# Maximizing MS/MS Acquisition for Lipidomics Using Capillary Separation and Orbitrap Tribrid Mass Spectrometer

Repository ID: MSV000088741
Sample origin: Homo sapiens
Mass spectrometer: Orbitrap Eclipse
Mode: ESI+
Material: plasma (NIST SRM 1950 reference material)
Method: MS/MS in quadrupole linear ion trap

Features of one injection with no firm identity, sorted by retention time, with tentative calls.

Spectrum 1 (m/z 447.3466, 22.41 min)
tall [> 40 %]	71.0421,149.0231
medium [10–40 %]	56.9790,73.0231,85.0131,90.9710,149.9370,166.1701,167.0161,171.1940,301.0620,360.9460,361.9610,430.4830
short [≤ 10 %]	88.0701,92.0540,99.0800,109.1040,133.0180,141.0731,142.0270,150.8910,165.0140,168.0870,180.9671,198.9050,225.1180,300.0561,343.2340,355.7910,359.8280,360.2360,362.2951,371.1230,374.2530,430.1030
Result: Tentatively Didecyl phthalate, CCCCCCCCCCOC(=O)c1ccccc1C(=O)OCCCCCCCCCC or a related isomer (C28H46O4, [M+H]+). Much of the strong signal is not assigned to this ion.

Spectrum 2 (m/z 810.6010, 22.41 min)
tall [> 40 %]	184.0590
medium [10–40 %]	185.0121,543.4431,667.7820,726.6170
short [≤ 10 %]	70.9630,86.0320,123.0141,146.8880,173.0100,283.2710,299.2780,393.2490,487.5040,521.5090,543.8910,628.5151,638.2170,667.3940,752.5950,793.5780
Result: Best ion formula, uncertain: C46H85NO8P+. Class: Glycerophospholipids. (p = 0.81).
Annotated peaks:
- 184.0590 C8H10NO4+

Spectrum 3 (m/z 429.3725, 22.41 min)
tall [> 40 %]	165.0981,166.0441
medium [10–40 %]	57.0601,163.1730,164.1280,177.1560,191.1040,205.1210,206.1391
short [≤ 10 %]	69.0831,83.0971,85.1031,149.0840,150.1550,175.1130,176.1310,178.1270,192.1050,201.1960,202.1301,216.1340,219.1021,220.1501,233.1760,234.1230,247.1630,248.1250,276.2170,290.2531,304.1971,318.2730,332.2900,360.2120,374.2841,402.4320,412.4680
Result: Best ion formula, uncertain: C29H49O2+. Much of the strong signal is not assigned to this ion.

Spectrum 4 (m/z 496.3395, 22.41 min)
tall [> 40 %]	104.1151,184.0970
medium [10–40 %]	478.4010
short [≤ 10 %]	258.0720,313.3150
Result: Best ion formula, uncertain: C24H51NO7P+. (p = 0.65).
Annotated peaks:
- 184.0970 C9H14NO3+

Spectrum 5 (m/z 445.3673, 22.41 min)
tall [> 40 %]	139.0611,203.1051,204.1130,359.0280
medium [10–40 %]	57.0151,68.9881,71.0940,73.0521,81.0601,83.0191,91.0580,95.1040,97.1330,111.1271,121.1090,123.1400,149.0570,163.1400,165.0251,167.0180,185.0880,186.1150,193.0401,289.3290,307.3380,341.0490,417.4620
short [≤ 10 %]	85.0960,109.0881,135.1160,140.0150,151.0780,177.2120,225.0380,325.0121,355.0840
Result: Best ion formula, uncertain: C29H49O3+. Much of the strong signal is not assigned to this ion.

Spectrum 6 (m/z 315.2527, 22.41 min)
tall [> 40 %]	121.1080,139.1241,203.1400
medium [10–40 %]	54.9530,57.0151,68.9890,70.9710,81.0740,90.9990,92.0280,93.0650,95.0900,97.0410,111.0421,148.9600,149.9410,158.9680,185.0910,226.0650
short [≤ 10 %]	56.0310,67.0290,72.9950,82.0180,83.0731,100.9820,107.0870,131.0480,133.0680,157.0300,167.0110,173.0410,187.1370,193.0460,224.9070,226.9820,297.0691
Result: Best ion formula, uncertain: C18H35O4+. This scan alone may not settle the call. Much of the strong signal is not assigned to this ion.

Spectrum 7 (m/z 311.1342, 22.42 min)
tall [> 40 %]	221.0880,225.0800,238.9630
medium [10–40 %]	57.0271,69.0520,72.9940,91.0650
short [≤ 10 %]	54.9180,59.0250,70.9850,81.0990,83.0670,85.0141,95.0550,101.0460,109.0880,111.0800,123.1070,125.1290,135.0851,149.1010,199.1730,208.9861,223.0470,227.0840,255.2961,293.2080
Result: Likely siloxane background ion. This scan alone may not settle the call. (p = 0.93)

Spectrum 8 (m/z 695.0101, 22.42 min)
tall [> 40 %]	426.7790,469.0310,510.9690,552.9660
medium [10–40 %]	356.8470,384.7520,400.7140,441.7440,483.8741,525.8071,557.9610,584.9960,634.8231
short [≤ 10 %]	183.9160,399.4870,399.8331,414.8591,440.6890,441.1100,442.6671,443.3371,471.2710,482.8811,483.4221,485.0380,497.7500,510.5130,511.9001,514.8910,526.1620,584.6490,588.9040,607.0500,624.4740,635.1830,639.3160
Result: Likely inorganic or metal-containing ion. (p = 0.65)

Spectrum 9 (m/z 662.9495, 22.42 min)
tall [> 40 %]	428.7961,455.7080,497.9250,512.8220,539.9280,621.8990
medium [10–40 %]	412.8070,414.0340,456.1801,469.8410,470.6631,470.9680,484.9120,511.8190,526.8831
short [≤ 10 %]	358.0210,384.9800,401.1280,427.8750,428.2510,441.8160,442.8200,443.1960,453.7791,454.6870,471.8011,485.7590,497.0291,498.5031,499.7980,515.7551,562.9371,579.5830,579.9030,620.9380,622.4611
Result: Likely inorganic or metal-containing ion. (p = 0.65)

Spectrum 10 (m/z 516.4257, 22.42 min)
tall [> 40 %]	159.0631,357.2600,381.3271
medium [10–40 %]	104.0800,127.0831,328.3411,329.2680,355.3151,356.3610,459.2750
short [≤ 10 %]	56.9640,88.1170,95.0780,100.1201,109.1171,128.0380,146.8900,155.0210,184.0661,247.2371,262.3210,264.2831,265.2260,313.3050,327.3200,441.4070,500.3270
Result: The ion is C29H58NO6+. This scan alone may not settle the call. Much of the strong signal is not assigned to this ion.

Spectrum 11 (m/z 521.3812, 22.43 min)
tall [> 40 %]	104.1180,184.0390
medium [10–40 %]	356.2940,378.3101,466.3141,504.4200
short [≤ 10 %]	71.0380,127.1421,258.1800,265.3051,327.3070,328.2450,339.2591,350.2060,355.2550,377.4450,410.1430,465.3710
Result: The ion is C29H54NaO6+. This scan alone may not settle the call. Much of the strong signal is not assigned to this ion.

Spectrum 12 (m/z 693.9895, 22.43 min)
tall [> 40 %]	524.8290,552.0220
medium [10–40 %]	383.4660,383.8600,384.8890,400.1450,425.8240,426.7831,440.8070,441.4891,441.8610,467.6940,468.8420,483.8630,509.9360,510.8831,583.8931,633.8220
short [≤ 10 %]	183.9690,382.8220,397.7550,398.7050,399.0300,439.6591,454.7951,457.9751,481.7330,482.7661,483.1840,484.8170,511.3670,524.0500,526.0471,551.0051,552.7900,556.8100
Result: Likely inorganic or metal-containing ion. (p = 0.65)

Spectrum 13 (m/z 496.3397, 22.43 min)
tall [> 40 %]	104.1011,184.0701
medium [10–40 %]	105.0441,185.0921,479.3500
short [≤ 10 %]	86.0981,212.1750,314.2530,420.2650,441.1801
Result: The ion is C24H51NO7P+.

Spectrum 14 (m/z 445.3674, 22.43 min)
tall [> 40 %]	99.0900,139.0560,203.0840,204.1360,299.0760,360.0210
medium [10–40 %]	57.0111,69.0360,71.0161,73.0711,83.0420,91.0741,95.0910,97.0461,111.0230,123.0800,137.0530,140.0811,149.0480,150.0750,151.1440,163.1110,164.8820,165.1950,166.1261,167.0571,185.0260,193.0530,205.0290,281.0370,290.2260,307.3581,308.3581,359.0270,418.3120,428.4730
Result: Likely siloxane background ion. This scan alone may not settle the call. (p = 0.93)

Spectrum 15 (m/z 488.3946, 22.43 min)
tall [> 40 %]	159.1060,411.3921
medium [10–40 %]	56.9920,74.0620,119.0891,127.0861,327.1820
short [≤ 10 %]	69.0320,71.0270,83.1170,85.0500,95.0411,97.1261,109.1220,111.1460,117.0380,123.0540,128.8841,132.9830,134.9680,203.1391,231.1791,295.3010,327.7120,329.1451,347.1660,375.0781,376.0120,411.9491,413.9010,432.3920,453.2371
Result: The ion is C27H54NO6+. This scan alone may not settle the call. Much of the strong signal is not assigned to this ion.

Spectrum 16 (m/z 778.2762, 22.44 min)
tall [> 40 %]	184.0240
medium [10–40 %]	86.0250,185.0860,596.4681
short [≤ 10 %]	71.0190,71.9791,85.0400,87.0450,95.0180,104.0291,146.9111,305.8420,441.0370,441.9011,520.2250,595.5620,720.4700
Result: Best ion formula, uncertain: C33H48NO20+. (p = 0.59).
Annotated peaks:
- 184.0240 C7H6NO5+
